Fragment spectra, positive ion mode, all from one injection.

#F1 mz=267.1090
- pk 110.0711 10000 C5H8N3+
- pk 249.0978 6206 C11H13N4O3+
- pk 221.1030 4629 C10H13N4O2+
- pk 267.1084 3391 precursor
- pk 156.0766 3362 C6H10N3O2+
- pk 176.0816 3093 C9H10N3O+
- pk 84.0443 3037 C4H6NO+
- pk 83.0603 1096 C4H7N2+
- pk 93.0446 848 C5H5N2+
- pk 95.0603 804 C5H7N2+
- pk 204.0765 674 C10H10N3O2+
- pk 166.0609 561 C7H8N3O2+
- pk 56.0495 468 C3H6N+
- pk 84.0807 407 C5H10N+
- pk 81.0446 334
- pk 148.0866 318
- pk 129.1021 210
- pk 70.0650 189
- pk 122.0711 158
- pk 82.0525 156
- pk 231.0873 143
- pk 72.0807 141
-> [M+H]+ of C11H14N4O4; a weak lead is O=C1CCC(C(=O)NC(Cc2cnc[nH]2)C(=O)O)N1 or something close to it. Class: Carboxylic acids and derivatives. Retention time: 1.1 min.
Ranked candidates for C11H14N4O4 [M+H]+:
O=C1CCC(C(=O)NC(Cc2cnc[nH]2)C(=O)O)N1 (0.63)
not listed (0.37)

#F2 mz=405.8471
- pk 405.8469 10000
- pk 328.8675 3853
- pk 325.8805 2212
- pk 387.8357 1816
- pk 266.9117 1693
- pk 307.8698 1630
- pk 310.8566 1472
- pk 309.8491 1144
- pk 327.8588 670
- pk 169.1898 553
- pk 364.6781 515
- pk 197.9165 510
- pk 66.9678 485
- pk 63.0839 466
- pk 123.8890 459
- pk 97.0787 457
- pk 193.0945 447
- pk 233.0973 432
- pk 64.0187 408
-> Reads as inorganic or metal-containing ion. Retention time: 1.8 min.

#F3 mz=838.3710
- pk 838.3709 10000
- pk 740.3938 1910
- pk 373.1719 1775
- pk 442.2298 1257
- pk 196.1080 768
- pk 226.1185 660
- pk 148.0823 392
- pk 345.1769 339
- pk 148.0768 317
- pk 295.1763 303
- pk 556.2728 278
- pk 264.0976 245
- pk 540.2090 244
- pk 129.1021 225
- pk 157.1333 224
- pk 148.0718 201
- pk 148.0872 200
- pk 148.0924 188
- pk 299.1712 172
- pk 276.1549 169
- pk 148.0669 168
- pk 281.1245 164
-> Neutral losses: H3PO4 to 740.3938. By mass alone: 157.1333 C8H17N2O+, 129.1021 C6H13N2O+. Retention time: 2.3 min.

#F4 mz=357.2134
- pk 244.1290 10000 C10H18N3O4+
- pk 70.0650 5752 C4H8N+
- pk 357.2132 5645 precursor
- pk 147.0763 4058 C5H11N2O3+
- pk 86.0963 2263 C5H12N+
- pk 211.1440 1719 C11H19N2O2+
- pk 130.0497 1710 C5H8NO3+
- pk 183.1491 1237 C10H19N2O+
- pk 227.1025 798 C10H15N2O4+
- pk 84.0443 691 C4H6NO+
- pk 129.1021 438 C6H13N2O+
- pk 242.1497 421 C11H20N3O3+
- pk 84.0806 370
- pk 131.1179 303
- pk 101.0708 296
- pk 110.0711 267
- pk 98.0599 189
- pk 116.0704 179
- pk 225.1234 174
- pk 294.1450 167
- pk 115.0865 132
- pk 72.0807 129
-> [M+H]+ of C16H28N4O5; a weak lead is Ile-Pro-Gln, CCC(C)C(N)C(=O)N1CCCC1C(=O)NC(CCC(N)=O)C(=O)O or something close to it. Retention time: 2.3 min.
Ranked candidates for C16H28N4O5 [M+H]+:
Leu-Pro-Gln, CC(C)CC(N)C(=O)N1CCCC1C(=O)NC(CCC(N)=O)C(=O)O (0.24)
Ile-Pro-Gln, CCC(C)C(N)C(=O)N1CCCC1C(=O)NC(CCC(N)=O)C(=O)O (0.15)
not listed (0.61)

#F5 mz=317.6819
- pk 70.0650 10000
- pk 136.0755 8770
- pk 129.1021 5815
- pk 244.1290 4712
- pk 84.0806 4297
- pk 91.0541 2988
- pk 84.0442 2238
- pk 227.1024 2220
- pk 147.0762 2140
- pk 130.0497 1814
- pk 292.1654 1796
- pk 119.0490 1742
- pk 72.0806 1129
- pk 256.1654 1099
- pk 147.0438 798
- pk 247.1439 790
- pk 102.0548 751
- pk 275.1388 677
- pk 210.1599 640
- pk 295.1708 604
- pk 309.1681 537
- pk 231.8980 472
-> By mass alone: 102.0548 C4H8NO2+, 91.0541 C7H7+, 84.0806 C5H10N+, 84.0442 C4H6NO+, 72.0806 C4H10N+, 70.0650 C4H8N+. Retention time: 2.4 min.

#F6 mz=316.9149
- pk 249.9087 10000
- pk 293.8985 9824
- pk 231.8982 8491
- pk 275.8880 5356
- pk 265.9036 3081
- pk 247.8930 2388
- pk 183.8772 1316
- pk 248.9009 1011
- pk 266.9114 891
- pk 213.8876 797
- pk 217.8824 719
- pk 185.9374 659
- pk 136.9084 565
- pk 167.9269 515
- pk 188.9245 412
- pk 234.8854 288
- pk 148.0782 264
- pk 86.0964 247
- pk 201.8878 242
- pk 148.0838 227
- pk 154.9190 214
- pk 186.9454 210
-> Reads as inorganic or metal-containing ion. Retention time: 3.1 min.

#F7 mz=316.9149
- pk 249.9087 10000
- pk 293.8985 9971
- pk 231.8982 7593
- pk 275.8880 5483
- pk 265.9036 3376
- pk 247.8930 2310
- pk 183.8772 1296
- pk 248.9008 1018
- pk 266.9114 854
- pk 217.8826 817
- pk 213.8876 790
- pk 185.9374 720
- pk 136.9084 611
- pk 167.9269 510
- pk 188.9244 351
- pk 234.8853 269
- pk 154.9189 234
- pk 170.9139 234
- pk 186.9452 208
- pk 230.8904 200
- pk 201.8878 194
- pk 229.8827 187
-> Reads as inorganic or metal-containing ion. Retention time: 4.3 min.

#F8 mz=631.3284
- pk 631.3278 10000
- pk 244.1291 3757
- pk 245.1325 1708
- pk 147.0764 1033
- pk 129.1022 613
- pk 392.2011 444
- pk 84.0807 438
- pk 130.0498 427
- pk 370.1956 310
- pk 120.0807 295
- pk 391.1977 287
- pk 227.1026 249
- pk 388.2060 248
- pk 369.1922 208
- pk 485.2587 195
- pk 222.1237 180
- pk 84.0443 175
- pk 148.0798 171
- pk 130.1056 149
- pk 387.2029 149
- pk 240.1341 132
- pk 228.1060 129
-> C30H44N7O8+; most likely C30H43N7O8 as [M+H]+. No structure assigned. What was isolated is the M+1 isotope of that ion. Retention time: 4.4 min.

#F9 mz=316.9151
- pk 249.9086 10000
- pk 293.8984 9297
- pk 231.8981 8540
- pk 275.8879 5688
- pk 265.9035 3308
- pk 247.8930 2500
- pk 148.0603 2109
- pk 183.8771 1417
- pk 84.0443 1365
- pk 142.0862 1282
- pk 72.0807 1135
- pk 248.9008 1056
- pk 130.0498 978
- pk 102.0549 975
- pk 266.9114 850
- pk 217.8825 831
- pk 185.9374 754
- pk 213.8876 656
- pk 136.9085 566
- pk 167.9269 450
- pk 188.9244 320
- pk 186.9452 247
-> Reads as inorganic or metal-containing ion. Retention time: 5.3 min.

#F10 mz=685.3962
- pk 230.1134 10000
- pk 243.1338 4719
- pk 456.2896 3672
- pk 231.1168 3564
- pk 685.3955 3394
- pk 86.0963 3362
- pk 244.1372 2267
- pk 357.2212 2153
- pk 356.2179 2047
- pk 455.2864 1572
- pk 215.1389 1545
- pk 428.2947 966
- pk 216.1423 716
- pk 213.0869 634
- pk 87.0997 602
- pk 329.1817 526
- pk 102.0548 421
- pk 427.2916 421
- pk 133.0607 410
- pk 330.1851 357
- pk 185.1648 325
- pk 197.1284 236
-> C31H54N7O10+; most likely C31H53N7O10 as [M+H]+. No structure assigned. Class: Carboxylic acids and derivatives. What was isolated is the M+1 isotope of that ion. Retention time: 6.0 min.

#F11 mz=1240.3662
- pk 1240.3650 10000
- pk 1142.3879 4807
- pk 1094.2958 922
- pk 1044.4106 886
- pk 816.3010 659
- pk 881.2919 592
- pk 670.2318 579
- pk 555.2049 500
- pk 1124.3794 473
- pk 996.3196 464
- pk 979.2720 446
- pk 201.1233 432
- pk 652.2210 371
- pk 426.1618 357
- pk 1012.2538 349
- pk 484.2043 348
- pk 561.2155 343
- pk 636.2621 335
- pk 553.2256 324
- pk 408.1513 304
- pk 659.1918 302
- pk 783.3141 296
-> Neutral losses: H3PO4 to 1142.3879. Retention time: 6.1 min.

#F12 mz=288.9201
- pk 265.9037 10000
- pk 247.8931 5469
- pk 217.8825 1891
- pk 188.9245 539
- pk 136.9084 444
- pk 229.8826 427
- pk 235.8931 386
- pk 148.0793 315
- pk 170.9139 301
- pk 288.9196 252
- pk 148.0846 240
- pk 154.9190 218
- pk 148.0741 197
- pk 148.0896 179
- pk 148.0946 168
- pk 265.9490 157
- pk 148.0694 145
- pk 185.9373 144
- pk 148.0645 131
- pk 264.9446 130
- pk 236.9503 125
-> Reads as inorganic or metal-containing ion. Retention time: 8.2 min.

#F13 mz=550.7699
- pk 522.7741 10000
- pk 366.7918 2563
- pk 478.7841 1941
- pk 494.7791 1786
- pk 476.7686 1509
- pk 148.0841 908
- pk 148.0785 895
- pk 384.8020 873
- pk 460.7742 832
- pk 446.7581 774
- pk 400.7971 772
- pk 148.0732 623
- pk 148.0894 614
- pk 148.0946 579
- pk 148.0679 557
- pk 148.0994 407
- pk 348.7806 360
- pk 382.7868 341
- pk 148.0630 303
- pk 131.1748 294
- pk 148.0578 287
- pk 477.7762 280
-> Reads as inorganic or metal-containing ion. Retention time: 8.8 min.

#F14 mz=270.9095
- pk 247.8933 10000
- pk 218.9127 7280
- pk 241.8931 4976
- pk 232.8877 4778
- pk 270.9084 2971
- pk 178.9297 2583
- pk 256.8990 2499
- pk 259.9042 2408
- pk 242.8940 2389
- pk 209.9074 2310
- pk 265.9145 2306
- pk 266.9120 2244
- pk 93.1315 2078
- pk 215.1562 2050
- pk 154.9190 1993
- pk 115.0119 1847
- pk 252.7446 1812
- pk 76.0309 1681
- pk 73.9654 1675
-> Reads as inorganic or metal-containing ion. Retention time: 9.1 min.

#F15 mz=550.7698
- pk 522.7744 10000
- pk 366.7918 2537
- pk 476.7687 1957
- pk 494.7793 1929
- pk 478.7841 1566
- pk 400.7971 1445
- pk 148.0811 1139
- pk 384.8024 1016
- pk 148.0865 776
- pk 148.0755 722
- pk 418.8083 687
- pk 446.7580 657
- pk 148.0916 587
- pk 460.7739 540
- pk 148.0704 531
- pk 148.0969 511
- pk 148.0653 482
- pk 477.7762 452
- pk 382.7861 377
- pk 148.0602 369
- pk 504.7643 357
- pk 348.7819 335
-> Reads as inorganic or metal-containing ion. Retention time: 9.3 min.

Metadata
Source: Escherichia coli
MS platform: Orbitrap Fusion Lumos
Preparation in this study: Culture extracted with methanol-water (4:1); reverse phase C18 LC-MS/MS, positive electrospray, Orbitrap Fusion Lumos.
Material: bacterial culture
Genotype: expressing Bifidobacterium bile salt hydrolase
Extract: methanol-water (4:1)
Bile acid set: unconjugated (CD)
Method: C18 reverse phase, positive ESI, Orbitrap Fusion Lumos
Treatment: untreated
Strain: BL21(DE3)
Project: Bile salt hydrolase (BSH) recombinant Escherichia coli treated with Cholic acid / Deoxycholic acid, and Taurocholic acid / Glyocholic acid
